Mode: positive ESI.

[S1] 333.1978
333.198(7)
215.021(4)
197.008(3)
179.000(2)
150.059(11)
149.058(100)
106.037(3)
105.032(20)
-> Best ion formula, uncertain: C18H28NaO4+. What was isolated is the M+2 isotope of that ion. Retention time: 342 s.

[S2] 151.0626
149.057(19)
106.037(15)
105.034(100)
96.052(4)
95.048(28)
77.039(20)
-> Likely formula C6H6N4O ([M+H]+, ion C6H7N4O+). This scan alone may not settle the call. Retention time: 366 s.

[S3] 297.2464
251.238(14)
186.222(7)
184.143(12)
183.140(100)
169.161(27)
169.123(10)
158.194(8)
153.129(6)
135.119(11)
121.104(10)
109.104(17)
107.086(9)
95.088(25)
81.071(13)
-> Best ion formula, uncertain: C18H33O3+. Retention time: 423 s.
Annotated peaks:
- 251.238: C17H31O+
- 183.140: C11H19O2+
- 169.161: C11H21O+
- 169.123: C10H17O2+
- 153.129: C10H17O+
- 107.086: C8H11+
- 81.071: C6H9+

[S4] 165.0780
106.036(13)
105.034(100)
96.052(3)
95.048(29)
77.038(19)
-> Formula candidates: C7H9N4O+ 0.74. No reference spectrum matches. Retention time: 406 s.

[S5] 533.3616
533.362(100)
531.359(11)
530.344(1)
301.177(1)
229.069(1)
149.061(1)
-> Best ion formula, uncertain: C26H54NaO9+. Another ion of the same compound would help confirm this. Retention time: 383 s.

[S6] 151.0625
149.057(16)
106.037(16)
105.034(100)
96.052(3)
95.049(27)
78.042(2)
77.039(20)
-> Likely formula C6H6N4O ([M+H]+, ion C6H7N4O+). This scan alone may not settle the call. Retention time: 361 s.

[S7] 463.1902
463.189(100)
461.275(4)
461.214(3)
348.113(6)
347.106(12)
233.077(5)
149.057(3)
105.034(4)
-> Best ion formula, uncertain: C22H32NaO9+. This scan alone may not settle the call. Retention time: 320 s.

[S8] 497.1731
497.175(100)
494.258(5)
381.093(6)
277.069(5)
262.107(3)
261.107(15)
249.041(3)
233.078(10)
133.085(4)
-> Likely formula C25H30O9 ([M+Na]+, ion C25H30NaO9+). Retention time: 335 s.
Annotated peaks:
- 497.175: C25H30NaO9+ (precursor)
- 381.093: C19H18NaO7+
- 261.107: C13H18NaO4+
- 249.041: C12H9O6+
- 233.078: C11H14NaO4+
- 133.085: C6H13O3+

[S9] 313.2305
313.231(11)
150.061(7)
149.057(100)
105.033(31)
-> Best ion formula, uncertain: C18H31O4+. What was isolated is the M+2 isotope of that ion. Retention time: 388 s.

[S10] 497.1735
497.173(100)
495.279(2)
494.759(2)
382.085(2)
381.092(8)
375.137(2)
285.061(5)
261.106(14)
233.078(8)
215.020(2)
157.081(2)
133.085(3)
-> Likely formula C25H30O9 ([M+Na]+, ion C25H30NaO9+). Retention time: 337 s.
Annotated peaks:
- 497.173: C25H30NaO9+ (precursor)
- 381.092: C19H18NaO7+
- 233.078: C11H14NaO4+
- 215.020: C8H7O7+
- 133.085: C6H13O3+

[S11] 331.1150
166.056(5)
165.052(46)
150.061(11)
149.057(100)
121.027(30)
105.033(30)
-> Likely formula C18H18O6 ([M+H]+, ion C18H19O6+). Some main peaks are unassigned, so the spectrum may be mixed. Retention time: 314 s.

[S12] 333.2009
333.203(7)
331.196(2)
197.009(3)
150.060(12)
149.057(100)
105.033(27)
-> Best ion formula, uncertain: C18H30NaO4+. Another ion of the same compound would help confirm this. Retention time: 336 s.
Annotated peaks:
- 333.203: C18H30NaO4+ (precursor)
- 149.057: C7H10NaO2+

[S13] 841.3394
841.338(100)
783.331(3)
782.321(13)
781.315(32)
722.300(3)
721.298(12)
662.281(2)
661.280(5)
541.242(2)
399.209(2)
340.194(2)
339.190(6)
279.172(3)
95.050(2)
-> Precursor loses C2H4O2 to 781.315, C6H12O6 to 661.280. No confident formula. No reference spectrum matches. Retention time: 341 s.

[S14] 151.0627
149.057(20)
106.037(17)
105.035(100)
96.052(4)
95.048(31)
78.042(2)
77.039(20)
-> The ion is C6H7N4O+. This scan alone may not settle the call. Some main peaks are unassigned, so the spectrum may be mixed. Retention time: 368 s.

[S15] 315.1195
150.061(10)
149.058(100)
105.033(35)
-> Best ion formula, uncertain: C18H19O5+. This scan alone may not settle the call. Some main peaks are unassigned, so the spectrum may be mixed. Retention time: 322 s.

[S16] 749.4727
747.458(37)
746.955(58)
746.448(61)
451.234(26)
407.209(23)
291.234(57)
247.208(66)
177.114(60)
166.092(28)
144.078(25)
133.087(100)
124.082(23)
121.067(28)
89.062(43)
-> Small ions: 89.062 C4H9O2+. Possible markers: 89.062 (polyethylene glycol unit). No confident formula. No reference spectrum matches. Retention time: 414 s.

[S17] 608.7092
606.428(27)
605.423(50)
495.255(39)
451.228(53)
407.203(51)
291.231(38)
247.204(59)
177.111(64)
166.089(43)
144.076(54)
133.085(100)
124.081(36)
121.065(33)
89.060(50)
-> Small ions: 89.060 C4H9O2+. Possible markers: 89.060 (polyethylene glycol unit). No confident formula. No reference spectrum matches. Retention time: 412 s.

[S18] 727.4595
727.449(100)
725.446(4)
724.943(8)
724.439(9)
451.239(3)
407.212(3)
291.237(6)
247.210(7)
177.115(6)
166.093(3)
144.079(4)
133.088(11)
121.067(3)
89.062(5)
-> Best ion formula, uncertain: C37H68NaO12+. Another ion of the same compound would help confirm this. Retention time: 415 s.

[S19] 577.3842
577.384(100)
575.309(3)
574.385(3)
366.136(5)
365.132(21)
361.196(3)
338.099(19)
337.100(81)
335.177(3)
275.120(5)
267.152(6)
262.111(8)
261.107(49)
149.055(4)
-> Formula candidates: C32H53N2O7+ 0.09. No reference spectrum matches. Retention time: 390 s.

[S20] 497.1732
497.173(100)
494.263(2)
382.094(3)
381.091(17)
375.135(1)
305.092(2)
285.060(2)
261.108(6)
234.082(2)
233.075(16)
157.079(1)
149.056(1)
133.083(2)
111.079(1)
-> Likely formula C25H30O9 ([M+Na]+, ion C25H30NaO9+). This scan alone may not settle the call. Retention time: 338 s.
Annotated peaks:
- 497.173: C25H30NaO9+ (precursor)
- 381.091: C19H18NaO7+
- 261.108: C13H18NaO4+
- 149.056: C7H10NaO2+

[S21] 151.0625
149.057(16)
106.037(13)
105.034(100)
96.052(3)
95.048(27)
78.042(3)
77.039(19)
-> Likely formula C6H6N4O ([M+H]+, ion C6H7N4O+). This scan alone may not settle the call. Retention time: 363 s.

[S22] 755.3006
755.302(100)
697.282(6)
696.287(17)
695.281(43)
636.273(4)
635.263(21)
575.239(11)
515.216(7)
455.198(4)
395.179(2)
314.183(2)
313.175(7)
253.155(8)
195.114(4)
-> Precursor loses C2H4O2 to 695.281, C6H12O6 to 575.239. No confident formula. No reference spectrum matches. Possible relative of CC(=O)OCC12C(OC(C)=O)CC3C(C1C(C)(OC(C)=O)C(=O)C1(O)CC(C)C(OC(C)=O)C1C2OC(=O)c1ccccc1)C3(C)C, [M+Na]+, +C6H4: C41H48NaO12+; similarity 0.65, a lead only. Retention time: 329 s.

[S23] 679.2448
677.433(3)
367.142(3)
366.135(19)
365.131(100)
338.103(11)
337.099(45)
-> Best ion formula, uncertain: C38H40NaO10+. Another ion of the same compound would help confirm this. Retention time: 375 s.

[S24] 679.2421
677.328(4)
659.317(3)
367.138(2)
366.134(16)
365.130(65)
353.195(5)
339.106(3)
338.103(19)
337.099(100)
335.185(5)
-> Formula candidates: C29H43O18+ 0.25; C36H39O13+ 0.12. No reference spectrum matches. Retention time: 393 s.

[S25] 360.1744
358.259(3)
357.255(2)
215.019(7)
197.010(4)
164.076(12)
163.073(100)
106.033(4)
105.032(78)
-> Formula candidates: C19H26N3O2S+ 0.40. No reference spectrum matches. Retention time: 396 s.

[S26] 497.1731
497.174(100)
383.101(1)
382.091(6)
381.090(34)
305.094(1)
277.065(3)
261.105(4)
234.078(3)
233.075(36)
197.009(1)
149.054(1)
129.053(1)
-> Best ion formula, uncertain: C25H30NaO9+. This scan alone may not settle the call. Retention time: 340 s.

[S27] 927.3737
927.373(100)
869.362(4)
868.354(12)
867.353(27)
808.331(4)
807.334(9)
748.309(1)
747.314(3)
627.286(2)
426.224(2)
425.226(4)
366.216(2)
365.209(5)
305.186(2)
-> Precursor loses C2H4O2 to 867.353, C6H12O6 to 747.314. No confident formula. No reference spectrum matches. Retention time: 352 s.

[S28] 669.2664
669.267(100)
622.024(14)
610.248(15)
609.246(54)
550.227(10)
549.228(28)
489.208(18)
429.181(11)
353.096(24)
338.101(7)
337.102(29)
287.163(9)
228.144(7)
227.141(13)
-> Best ion formula, uncertain: C30H46NaO15+. This scan alone may not settle the call. Retention time: 321 s.
Annotated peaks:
- 669.267: C30H46NaO15+ (precursor)
- 609.246: C28H42NaO13+
- 489.208: C24H34NaO9+
- 429.181: C20H29O10+

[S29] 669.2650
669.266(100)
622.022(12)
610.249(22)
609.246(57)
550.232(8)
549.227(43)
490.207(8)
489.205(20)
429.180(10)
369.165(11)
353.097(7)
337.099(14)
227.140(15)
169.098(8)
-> Best ion formula, uncertain: C30H46NaO15+. This scan alone may not settle the call. Retention time: 323 s.
Annotated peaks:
- 669.266: C30H46NaO15+ (precursor)
- 609.246: C28H42NaO13+
- 549.227: C26H38NaO11+
- 489.205: C24H34NaO9+
- 429.180: C20H29O10+
- 369.165: C20H26NaO5+
- 227.140: C14H20NaO+

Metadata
Species: Homo sapiens
MS platform: maXis
Preparation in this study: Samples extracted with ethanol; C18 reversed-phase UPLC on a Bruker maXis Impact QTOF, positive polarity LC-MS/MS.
Method: C18 RP-UPLC maXis Impact positive mode
Clinical group: healthy late preterm infant
Material: skin swab
Keywords: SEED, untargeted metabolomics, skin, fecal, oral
